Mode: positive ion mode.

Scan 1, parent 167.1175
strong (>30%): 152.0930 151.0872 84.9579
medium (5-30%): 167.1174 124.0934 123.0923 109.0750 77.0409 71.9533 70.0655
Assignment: Tentative composition C9H15N2O+. This spectrum alone may not be enough to confirm it. Elutes at 12.5 min.

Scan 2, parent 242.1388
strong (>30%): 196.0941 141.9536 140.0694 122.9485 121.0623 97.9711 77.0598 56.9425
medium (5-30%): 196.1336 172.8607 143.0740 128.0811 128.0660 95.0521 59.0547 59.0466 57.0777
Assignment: Precursor loses CH2O2 to 196.1336. By mass alone: 77.0598 C3H9O2+. Elutes at 12.5 min.

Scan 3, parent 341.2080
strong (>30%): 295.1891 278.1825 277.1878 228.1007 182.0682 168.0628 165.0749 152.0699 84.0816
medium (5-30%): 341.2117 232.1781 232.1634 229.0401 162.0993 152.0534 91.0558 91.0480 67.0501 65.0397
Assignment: Tentative composition C17H29N2O5+. This ion alone may not settle the call. Elutes at 12.5 min.
Fragment ions: 341.2117 precursor | 228.1007 C14H14NO2+ | 182.0682 C8H10N2O3+• | 165.0749 C6H13O5+ | 152.0699 C8H10NO2+ | 84.0816 C5H10N+ | 65.0397 C5H5+

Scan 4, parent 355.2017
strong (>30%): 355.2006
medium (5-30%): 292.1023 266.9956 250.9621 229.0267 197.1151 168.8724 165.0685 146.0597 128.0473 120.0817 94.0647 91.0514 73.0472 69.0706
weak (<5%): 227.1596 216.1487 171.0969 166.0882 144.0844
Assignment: Tentative composition C21H27N2O3+. Elutes at 12.5 min.

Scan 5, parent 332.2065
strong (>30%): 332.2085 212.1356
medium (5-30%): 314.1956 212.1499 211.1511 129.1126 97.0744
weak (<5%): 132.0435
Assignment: Precursor loses H2O to 314.1956. By mass alone: 129.1126 C5H13N4+. Elutes at 12.5 min.

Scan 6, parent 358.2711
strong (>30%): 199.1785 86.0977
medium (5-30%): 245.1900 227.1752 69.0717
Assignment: Likely formula C18H35N3O4 ([M+H]+, ion C18H36N3O4+). Elutes at 12.5 min.
Fragment ions: 245.1900 C17H25O+ | 227.1752 C12H23N2O2+ | 86.0977 C5H12N+
Ranked candidates for C18H35N3O4 [M+H]+: 0.15 Leu-leu-leu, CC(C)CC(N)C(=O)NC(CC(C)C)C(=O)NC(CC(C)C)C(=O)O | 0.04 Ile-Ile-Ile, CCC(C)C(N)C(=O)NC(C(=O)NC(C(=O)O)C(C)CC)C(C)CC | 0.81 something else

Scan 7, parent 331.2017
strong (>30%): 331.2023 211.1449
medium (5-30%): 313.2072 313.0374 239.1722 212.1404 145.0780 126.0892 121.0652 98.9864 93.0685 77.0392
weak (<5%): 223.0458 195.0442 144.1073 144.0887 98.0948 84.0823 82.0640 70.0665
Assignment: Tentative composition C19H27N2O3+. Elutes at 12.5 min.

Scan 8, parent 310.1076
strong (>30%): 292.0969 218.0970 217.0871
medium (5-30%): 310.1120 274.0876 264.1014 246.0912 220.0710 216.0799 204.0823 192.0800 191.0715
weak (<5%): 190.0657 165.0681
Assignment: Likely formula C18H15NO4 ([M+H]+, ion C18H16NO4+). Elutes at 12.6 min.
Fragment ions: 292.0969 C18H14NO3+ | 274.0876 C18H12NO2+ | 264.1014 C17H14NO2+ | 246.0912 C17H12NO+ | 218.0970 C16H12N+ | 217.0871 C13H13O3+ | 216.0799 C16H10N+ | 204.0823 C15H10N+ | 192.0800 C14H10N+ | 191.0715 C11H11O3+ | 190.0657 C14H8N+

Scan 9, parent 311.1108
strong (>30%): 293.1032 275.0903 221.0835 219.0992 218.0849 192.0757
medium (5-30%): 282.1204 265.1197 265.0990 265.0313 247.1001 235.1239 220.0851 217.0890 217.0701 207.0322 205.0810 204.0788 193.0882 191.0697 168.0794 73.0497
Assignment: Likely formula C18H15NO4 ([M+H]+, ion C18H16NO4+). What was isolated is the M+1 isotope of that ion. Elutes at 12.6 min.

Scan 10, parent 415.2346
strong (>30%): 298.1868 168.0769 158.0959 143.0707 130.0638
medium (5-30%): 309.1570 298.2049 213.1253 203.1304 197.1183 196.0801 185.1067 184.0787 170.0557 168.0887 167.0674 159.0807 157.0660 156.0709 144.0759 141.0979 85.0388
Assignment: By mass alone: 170.0557 C6H8N3O3+, 85.0388 C3H5N2O+. Elutes at 12.6 min.

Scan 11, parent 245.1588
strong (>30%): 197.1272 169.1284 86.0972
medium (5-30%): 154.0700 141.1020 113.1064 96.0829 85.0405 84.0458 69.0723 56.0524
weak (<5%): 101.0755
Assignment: By mass alone: 113.1064 C6H13N2+, 86.0972 C5H12N+. Commonly read as 86.0972 (leucine or isoleucine immonium), though other structures fit. Elutes at 12.6 min.

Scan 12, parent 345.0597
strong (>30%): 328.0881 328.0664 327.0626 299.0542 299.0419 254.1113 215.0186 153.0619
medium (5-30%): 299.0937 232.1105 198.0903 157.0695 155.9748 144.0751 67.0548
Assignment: Precursor loses CH2O2 to 299.0542. By mass alone: 67.0548 C5H7+. Elutes at 12.6 min.

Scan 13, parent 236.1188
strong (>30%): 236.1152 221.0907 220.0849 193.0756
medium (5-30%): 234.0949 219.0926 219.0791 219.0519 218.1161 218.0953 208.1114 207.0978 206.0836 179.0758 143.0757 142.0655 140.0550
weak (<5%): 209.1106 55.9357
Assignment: Precursor loses NH3 to 219.0926. By mass alone: 142.0655 C10H8N+. Elutes at 12.6 min.

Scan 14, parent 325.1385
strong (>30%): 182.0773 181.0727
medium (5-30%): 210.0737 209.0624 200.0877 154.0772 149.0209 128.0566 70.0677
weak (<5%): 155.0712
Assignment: Tentative composition C18H18N3O3+. What was isolated is the M+1 isotope of that ion. Elutes at 12.7 min.

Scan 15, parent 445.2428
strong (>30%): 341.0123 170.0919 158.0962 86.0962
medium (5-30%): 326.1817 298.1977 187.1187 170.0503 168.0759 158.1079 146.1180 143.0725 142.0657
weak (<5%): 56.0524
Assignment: By mass alone: 158.0962 C11H12N+, 142.0657 C10H8N+, 86.0962 C5H12N+. Commonly read as 86.0962 (leucine or isoleucine immonium), though other structures fit. Elutes at 12.7 min.

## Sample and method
Source given for the study: vinegar
Acquired on: Agilent 5977B,  TripleTOF5600
Material: commercial vinegar
Dataset: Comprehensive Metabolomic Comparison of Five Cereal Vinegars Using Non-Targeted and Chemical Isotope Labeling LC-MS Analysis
Keywords: GC-MS, LC-MS
Repository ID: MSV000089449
